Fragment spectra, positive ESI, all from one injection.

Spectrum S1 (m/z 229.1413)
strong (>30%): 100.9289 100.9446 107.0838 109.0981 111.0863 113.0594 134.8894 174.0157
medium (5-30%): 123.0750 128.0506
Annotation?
No confident match or formula. Elutes at 8.9 min.

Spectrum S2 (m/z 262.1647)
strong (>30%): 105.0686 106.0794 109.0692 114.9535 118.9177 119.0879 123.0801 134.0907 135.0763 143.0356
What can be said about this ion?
Tentative composition C12H24NO5+. Some main peaks are unassigned, so the spectrum may be mixed. Elutes at 9.0 min.

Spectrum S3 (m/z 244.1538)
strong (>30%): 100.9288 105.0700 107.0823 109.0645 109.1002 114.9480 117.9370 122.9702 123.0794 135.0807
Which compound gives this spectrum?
Tentative composition C12H22NO4+. Some main peaks are unassigned, so the spectrum may be mixed. Elutes at 9.0 min.

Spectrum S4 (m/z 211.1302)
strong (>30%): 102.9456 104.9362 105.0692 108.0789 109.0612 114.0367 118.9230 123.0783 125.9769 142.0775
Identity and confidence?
Tentative composition C10H20NaO3+. Some main peaks are unassigned, so the spectrum may be mixed. Elutes at 9.0 min.

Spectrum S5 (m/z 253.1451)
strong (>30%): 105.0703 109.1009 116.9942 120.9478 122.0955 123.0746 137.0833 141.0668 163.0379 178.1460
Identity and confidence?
By mass alone: 109.1009 C8H13+, 105.0703 C8H9+. Elutes at 9.1 min.

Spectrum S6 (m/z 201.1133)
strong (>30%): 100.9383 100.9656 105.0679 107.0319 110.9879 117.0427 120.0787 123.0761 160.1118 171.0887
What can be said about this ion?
Tentative composition C10H17O4+. This scan alone may not settle the call. Some main peaks are unassigned, so the spectrum may be mixed. Elutes at 9.1 min.

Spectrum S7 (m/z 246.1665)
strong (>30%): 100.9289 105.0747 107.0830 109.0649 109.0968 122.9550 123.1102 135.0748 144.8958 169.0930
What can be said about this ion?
No confident match or formula. Elutes at 9.2 min.

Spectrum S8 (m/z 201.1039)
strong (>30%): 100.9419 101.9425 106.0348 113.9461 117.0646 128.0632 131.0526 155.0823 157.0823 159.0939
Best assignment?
Precursor loses C2H2O to 159.0939. Elutes at 9.3 min.

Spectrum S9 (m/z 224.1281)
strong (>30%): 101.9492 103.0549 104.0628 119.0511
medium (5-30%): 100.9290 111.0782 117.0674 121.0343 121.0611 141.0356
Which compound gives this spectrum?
Tentative composition C12H18NO3+. Some main peaks are unassigned, so the spectrum may be mixed. Elutes at 9.3 min.

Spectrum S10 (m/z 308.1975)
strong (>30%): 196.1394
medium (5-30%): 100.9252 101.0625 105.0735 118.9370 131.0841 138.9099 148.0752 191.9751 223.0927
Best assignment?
Unassigned. Elutes at 9.4 min.

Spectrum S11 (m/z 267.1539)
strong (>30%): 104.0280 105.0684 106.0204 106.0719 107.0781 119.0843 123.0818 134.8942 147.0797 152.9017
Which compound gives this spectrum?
Not annotated. Elutes at 9.4 min.

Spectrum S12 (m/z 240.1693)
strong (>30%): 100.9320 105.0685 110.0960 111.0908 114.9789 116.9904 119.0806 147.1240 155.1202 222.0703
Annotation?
By mass alone: 119.0806 C4H11N2O2+, 110.0960 C7H12N+. Elutes at 9.4 min.

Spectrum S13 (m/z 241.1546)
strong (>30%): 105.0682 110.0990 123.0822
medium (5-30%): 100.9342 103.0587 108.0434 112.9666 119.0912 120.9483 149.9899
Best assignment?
No annotation. Elutes at 9.5 min.

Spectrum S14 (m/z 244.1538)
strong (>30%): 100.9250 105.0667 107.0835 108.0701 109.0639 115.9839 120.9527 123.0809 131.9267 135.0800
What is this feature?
Tentative composition C12H22NO4+. Some main peaks are unassigned, so the spectrum may be mixed. Elutes at 9.6 min.

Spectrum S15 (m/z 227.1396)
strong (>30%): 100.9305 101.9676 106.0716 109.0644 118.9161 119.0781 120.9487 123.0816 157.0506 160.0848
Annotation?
No confident match or formula. Elutes at 9.6 min.

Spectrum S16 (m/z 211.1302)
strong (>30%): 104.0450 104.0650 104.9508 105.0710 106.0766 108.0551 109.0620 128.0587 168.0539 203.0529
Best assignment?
No confident match or formula. Elutes at 9.7 min.

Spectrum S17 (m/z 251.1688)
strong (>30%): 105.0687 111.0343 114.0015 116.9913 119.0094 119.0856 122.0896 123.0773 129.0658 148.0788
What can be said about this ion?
No annotation. Elutes at 9.7 min.

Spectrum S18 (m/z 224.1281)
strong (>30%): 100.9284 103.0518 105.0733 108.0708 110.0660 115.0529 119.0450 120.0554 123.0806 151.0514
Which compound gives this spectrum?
Tentative composition C12H18NO3+. Some main peaks are unassigned, so the spectrum may be mixed. Elutes at 9.8 min.

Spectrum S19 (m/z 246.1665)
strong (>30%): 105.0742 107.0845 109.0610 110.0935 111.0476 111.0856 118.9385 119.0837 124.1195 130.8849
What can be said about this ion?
Unassigned. Elutes at 9.8 min.

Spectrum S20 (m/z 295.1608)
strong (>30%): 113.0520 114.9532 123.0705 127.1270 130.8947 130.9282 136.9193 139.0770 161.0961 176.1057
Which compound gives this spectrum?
No confident match or formula. Elutes at 9.9 min.

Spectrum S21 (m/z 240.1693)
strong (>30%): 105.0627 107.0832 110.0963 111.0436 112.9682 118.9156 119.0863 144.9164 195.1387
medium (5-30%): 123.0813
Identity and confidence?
By mass alone: 110.0963 C7H12N+. Elutes at 9.9 min.

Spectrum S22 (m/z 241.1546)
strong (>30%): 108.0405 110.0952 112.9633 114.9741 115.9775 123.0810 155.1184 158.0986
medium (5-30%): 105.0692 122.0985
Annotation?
Tentative composition C12H21N2O3+. Some main peaks are unassigned, so the spectrum may be mixed. Elutes at 9.9 min.

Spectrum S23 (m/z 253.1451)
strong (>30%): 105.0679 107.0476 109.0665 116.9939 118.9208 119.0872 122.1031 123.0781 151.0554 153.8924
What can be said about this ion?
Tentative composition C14H21O4+. The call may need more than this one scan. Some main peaks are unassigned, so the spectrum may be mixed. Elutes at 10.0 min.

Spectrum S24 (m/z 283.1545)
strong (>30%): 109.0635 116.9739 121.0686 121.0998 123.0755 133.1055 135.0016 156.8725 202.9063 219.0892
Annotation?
Likely formula C15H22O5 ([M+H]+, ion C15H23O5+). Some main peaks are unassigned, so the spectrum may be mixed. Elutes at 10.1 min.

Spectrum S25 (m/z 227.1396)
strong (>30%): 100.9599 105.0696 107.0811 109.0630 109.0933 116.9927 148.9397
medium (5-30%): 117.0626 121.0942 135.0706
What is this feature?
By mass alone: 107.0811 C3H11N2O2+, 105.0696 C8H9+. Elutes at 10.1 min.

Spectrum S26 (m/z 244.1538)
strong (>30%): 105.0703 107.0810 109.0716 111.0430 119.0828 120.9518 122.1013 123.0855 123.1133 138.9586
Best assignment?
Tentative composition C12H22NO4+. Some main peaks are unassigned, so the spectrum may be mixed. Elutes at 10.1 min.

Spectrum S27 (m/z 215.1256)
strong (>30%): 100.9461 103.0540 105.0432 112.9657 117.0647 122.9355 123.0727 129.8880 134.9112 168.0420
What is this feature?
Unknown. Elutes at 10.1 min.

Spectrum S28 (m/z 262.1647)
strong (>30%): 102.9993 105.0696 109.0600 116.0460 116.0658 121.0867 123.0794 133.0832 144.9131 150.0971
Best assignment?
Tentative composition C12H24NO5+. Some main peaks are unassigned, so the spectrum may be mixed. Elutes at 10.2 min.

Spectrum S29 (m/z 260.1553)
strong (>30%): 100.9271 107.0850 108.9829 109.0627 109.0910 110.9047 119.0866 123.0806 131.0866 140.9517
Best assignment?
Unassigned. Elutes at 10.2 min.

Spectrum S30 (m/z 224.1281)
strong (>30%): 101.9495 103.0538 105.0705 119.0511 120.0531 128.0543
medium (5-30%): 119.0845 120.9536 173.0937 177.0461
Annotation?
The ion is C12H18NO3+. Some main peaks are unassigned, so the spectrum may be mixed. Elutes at 10.2 min.

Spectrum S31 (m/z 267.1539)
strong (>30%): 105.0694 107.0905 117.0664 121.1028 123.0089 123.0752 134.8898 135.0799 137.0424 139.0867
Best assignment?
By mass alone: 105.0694 C8H9+. Elutes at 10.3 min.

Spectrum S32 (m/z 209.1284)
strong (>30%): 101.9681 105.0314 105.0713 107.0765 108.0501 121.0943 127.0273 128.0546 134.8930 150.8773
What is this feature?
Tentative composition C11H17N2O2+. Some main peaks are unassigned, so the spectrum may be mixed. Elutes at 10.3 min.

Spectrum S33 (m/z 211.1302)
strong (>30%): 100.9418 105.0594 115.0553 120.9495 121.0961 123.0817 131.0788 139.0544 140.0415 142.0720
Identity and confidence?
Not annotated. Elutes at 10.3 min.

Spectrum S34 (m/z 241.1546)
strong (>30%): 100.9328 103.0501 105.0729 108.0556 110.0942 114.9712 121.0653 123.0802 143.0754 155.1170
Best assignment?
Likely formula C12H20N2O3 ([M+H]+, ion C12H21N2O3+). Some main peaks are unassigned, so the spectrum may be mixed. Elutes at 10.4 min.

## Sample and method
Listed for the study as a whole: rat, mouse
Mass spectrometer: 6530 QTOF/MS
Preparation in this study: Plasma samples from orally dosed animals analysed by LC-MS/MS on an Agilent 6530 QTOF.
Sample metadata: material: plasma; time: 4 h
Project: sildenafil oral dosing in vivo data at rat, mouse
